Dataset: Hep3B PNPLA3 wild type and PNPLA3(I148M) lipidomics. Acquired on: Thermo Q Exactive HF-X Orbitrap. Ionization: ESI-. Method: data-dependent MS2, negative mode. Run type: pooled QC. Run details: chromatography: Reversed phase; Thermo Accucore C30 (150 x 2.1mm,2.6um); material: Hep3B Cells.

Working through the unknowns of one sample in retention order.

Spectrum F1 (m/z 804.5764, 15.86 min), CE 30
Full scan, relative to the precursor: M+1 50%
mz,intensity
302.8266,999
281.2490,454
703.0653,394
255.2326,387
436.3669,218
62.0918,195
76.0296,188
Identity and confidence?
Tentative composition C43H83NO10P-. Much of the strong signal is not assigned to this ion.

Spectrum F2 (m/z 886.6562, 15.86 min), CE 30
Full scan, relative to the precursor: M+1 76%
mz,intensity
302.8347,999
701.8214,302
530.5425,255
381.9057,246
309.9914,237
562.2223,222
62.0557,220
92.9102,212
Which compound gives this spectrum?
Tentative composition C49H93NO10P-. A better scan would help confirm this. Much of the strong signal is not assigned to this ion.

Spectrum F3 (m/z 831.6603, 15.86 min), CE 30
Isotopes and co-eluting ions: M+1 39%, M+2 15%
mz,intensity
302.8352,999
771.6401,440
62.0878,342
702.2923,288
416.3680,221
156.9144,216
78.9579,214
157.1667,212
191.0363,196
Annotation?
Tentative composition C46H92N2O8P-. Much of the strong signal is not assigned to this ion.
